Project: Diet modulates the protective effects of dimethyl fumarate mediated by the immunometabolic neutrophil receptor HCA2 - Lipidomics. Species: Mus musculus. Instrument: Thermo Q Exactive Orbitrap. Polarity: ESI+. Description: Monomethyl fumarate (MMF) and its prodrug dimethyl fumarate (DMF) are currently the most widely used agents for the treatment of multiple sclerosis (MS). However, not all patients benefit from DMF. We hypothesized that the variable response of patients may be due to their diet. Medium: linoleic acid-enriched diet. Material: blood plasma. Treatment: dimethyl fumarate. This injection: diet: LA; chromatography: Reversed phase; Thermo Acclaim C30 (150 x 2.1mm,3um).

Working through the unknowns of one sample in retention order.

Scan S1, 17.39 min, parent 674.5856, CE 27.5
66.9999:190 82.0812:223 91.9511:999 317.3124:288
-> The ion is C41H81KNO3+. This ion alone may not settle the call. Much of the strong signal is not assigned to this ion.

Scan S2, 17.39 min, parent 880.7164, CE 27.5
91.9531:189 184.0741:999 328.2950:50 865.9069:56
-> Probably PC O-44:4, C52H98NO7P, as [M+H]+. Estimated probability 0.81.
Annotated peaks: 184.0741 C5H15NO4P+

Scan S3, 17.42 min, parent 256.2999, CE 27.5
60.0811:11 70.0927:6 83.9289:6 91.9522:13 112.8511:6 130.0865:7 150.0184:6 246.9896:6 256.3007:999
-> Best ion formula, uncertain: C17H38N+.

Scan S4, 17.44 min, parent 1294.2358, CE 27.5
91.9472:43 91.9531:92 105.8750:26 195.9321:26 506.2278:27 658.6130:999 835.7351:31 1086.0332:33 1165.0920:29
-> Best ion formula, uncertain: C82H162N2NaO6+. This ion alone may not settle the call. Much of the strong signal is not assigned to this ion.

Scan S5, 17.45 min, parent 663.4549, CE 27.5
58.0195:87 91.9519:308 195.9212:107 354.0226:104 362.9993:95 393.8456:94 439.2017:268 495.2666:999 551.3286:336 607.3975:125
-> [M+H]+ of C42H63O4P; probably Tris(2,4-di-tert-butylphenyl)phosphate, CC(C)(C)c1ccc(OP(=O)(Oc2ccc(C(C)(C)C)cc2C(C)(C)C)Oc2ccc(C(C)(C)C)cc2C(C)(C)C)c(C(C)(C)C)c1 or a near isomer. Estimated probability 0.84.
Annotated peaks: 607.3975 C38H56O4P+; 551.3286 C34H48O4P+; 495.2666 C30H40O4P+; 439.2017 C26H32O4P+
Possible structures for C42H63O4P [M+H]+ (probability): Tris(2,4-di-tert-butylphenyl)phosphate, CC(C)(C)c1ccc(OP(=O)(Oc2ccc(C(C)(C)C)cc2C(C)(C)C)Oc2ccc(C(C)(C)C)cc2C(C)(C)C)c(C(C)(C)C)c1 (37%); tris(3,5-ditert-butylphenyl) phosphate, CC(C)(C)c1cc(OP(=O)(Oc2cc(C(C)(C)C)cc(C(C)(C)C)c2)Oc2cc(C(C)(C)C)cc(C(C)(C)C)c2)cc(C(C)(C)C)c1 (4%); something else (59%)

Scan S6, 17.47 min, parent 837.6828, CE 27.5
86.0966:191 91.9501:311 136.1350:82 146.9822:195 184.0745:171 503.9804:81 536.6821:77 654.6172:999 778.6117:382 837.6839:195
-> Probably SM 42:1;O2, C47H95N2O6P, as [M+Na]+. Estimated probability 0.80.
Annotated peaks: 837.6839 C47H95N2NaO6P+ (precursor); 778.6117 C44H86NNaO6P+; 86.0966 C5H12N+

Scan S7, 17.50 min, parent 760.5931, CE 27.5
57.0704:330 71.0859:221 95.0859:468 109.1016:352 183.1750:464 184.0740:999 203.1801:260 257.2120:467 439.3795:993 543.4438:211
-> Fragments with one fitting formula: 109.1016 C8H13+, 95.0859 C7H11+, 71.0859 C5H11+, 57.0704 C4H9+. Formula: undetermined. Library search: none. The spectrum may be mixed.

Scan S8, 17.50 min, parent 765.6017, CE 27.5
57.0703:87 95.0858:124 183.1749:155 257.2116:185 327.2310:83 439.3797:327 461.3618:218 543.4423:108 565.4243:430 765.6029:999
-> Best ion formula, uncertain: C47H82NaO6+.
Annotated peaks: 765.6029 C47H82NaO6+ (precursor); 565.4243 C35H58NaO4+; 257.2116 C15H29O3+; 183.1749 C12H23O+; 95.0858 C7H11+; 57.0703 C4H9+

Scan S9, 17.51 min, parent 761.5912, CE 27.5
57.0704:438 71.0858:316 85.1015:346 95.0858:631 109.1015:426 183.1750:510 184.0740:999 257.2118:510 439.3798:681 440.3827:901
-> Probably PC 34:1, C42H82NO8P, as [M+H]+. What was isolated is the M+1 isotope of that ion. Estimated probability 0.77. The spectrum may be mixed.

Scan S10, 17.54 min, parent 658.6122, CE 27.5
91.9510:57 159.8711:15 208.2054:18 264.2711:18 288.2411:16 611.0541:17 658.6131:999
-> Best ion formula, uncertain: C41H81NNaO3+. This ion alone may not settle the call.

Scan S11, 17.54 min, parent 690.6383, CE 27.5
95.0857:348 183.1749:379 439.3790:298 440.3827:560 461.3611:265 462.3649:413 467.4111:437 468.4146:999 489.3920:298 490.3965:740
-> A weak lead: Cer 42:0;O3, C42H85NO4, [M+Na]+. This ion alone may not settle the call. Estimated probability 0.65. The spectrum may be mixed.
Annotated peaks: 183.1749 C12H23O+; 95.0857 C7H11+

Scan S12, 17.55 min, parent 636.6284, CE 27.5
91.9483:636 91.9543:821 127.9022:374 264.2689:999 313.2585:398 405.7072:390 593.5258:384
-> Best ion formula, uncertain: C41H82NO3+. A better scan would help confirm this. Much of the strong signal is not assigned to this ion.

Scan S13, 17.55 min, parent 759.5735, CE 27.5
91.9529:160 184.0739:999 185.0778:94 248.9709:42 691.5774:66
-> Lipid PC 34:2 (C42H80NO8P, [M+H]+); chains and positions are not fixed. What was isolated is the M+1 isotope of that ion. Estimated probability 0.93.

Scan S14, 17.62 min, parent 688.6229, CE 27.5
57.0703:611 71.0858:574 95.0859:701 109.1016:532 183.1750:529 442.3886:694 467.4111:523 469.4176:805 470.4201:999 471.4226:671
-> Fragments with one fitting formula: 109.1016 C8H13+, 95.0859 C7H11+, 71.0858 C5H11+, 57.0703 C4H9+. Ranked ion formulas (unconfirmed): C44H82NO4+ (88% of fragment height). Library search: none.

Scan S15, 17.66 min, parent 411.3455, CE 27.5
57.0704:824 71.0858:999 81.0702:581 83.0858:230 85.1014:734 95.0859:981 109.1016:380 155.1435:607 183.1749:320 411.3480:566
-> Best ion formula, uncertain: C25H47O4+.
Annotated peaks: 411.3480 C25H47O4+ (precursor); 183.1749 C12H23O+; 155.1435 C10H19O+; 109.1016 C8H13+; 95.0859 C7H11+; 85.1014 C6H13+; 83.0858 C6H11+; 81.0702 C6H9+; 71.0858 C5H11+; 57.0704 C4H9+

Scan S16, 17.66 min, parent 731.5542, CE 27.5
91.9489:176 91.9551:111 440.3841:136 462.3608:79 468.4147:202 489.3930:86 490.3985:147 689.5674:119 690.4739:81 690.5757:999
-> Best ion formula, uncertain: C43H80KO6+. This ion alone may not settle the call.

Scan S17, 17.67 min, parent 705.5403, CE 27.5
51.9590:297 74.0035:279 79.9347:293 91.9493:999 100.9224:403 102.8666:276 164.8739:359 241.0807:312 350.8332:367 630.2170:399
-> The ion is C41H78KO6+. This ion alone may not settle the call. Much of the strong signal is not assigned to this ion.

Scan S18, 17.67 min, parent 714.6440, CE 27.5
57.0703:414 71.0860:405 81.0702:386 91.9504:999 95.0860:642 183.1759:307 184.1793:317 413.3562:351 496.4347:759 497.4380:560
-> Fragments with one fitting formula: 95.0860 C7H11+, 81.0702 C6H9+, 71.0860 C5H11+, 57.0703 C4H9+. Formula: undetermined. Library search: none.

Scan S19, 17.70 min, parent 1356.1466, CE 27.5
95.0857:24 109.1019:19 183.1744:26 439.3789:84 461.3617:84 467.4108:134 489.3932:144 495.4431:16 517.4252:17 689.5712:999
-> Best ion formula, uncertain: C82H156NaO12+. Much of the strong signal is not assigned to this ion.

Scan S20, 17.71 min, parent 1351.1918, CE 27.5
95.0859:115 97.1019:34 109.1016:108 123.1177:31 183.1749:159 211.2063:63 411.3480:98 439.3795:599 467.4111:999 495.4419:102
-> Best ion formula, uncertain: C82H160NO12+.
Annotated peaks: 495.4419 C31H59O4+; 467.4111 C29H55O4+; 439.3795 C27H51O4+; 411.3480 C25H47O4+; 211.2063 C14H27O+; 183.1749 C12H23O+; 109.1016 C8H13+; 95.0859 C7H11+

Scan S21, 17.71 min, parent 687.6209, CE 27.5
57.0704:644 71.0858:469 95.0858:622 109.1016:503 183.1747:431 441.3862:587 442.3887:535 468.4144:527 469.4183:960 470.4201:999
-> Best ion formula, uncertain: C43H84NaO4+. This ion alone may not settle the call.

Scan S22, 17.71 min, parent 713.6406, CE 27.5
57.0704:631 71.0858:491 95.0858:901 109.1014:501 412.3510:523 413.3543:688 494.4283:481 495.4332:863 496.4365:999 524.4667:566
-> Fragments with one fitting formula: 71.0858 C5H11+, 57.0704 C4H9+. Formula: undetermined. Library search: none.

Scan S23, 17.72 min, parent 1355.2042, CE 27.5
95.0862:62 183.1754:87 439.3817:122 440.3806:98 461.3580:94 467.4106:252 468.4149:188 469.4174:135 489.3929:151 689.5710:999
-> Fragments with one fitting formula: 95.0862 C7H11+. Formula: undetermined. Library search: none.

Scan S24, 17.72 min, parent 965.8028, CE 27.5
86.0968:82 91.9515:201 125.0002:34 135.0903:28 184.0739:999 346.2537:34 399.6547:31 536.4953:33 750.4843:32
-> Best ion formula, uncertain: C57H110N2O7P+.
Annotated peaks: 184.0739 C5H15NO4P+; 86.0968 C5H12N+

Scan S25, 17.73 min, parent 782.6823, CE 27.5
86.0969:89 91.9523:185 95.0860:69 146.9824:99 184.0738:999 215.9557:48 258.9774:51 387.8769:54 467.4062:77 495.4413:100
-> Fragments with one fitting formula: 95.0860 C7H11+, 86.0969 C5H12N+. Formula: undetermined. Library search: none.

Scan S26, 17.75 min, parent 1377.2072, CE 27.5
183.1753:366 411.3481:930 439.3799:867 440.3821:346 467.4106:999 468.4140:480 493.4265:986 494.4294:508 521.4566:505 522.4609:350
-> Formula: undetermined. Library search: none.

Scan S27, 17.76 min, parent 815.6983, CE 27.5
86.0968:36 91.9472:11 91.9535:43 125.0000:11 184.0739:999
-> Probably SM 42:2;O2, C47H93N2O6P, as [M+H]+. What was isolated is the M+2 isotope of that ion. Estimated probability 0.74.

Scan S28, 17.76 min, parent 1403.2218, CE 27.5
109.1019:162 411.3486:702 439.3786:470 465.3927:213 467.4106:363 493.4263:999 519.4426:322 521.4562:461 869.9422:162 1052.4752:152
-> Best ion formula, uncertain: C86H164NO12+.
Annotated peaks: 519.4426 C33H59O4+; 493.4263 C31H57O4+; 467.4106 C29H55O4+; 465.3927 C29H53O4+; 439.3786 C27H51O4+; 411.3486 C25H47O4+; 109.1019 C8H13+

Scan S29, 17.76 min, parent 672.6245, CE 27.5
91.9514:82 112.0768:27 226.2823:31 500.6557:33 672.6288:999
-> Best ion formula, uncertain: C42H83NNaO3+. This ion alone may not settle the call.

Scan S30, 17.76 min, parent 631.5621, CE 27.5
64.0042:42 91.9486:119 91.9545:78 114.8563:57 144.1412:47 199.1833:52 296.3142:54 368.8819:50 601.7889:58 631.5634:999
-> Likely inorganic or metal-containing ion. Estimated probability 0.65.

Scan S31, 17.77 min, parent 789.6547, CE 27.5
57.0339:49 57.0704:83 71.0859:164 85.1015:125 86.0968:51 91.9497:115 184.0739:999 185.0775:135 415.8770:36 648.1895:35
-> Fragments with one fitting formula: 86.0968 C5H12N+, 85.1015 C6H13+, 71.0859 C5H11+, 57.0704 C4H9+. Formula: undetermined. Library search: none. The spectrum may be mixed.

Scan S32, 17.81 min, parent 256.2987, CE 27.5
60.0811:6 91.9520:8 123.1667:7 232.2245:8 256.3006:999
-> Best ion formula, uncertain: C17H38N+.

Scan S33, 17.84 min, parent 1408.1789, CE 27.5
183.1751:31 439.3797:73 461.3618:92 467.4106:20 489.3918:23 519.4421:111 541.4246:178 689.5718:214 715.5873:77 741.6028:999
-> Best ion formula, uncertain: C86H160NaO12+. This ion alone may not settle the call. Much of the strong signal is not assigned to this ion.

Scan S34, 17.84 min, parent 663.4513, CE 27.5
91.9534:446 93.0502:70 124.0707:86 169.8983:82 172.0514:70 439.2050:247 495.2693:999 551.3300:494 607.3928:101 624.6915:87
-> [M+H]+ of C42H63O4P; probably Tris(2,4-di-tert-butylphenyl)phosphate, CC(C)(C)c1ccc(OP(=O)(Oc2ccc(C(C)(C)C)cc2C(C)(C)C)Oc2ccc(C(C)(C)C)cc2C(C)(C)C)c(C(C)(C)C)c1 or a near isomer. Estimated probability 0.82.
Annotated peaks: 607.3928 C38H56O4P+; 551.3300 C34H48O4P+; 495.2693 C30H40O4P+; 439.2050 C26H32O4P+
Possible structures for C42H63O4P [M+H]+ (probability): Tris(2,4-di-tert-butylphenyl)phosphate, CC(C)(C)c1ccc(OP(=O)(Oc2ccc(C(C)(C)C)cc2C(C)(C)C)Oc2ccc(C(C)(C)C)cc2C(C)(C)C)c(C(C)(C)C)c1 (37%); tris(3,5-ditert-butylphenyl) phosphate, CC(C)(C)c1cc(OP(=O)(Oc2cc(C(C)(C)C)cc(C(C)(C)C)c2)Oc2cc(C(C)(C)C)cc(C(C)(C)C)c2)cc(C(C)(C)C)c1 (7%); something else (56%)
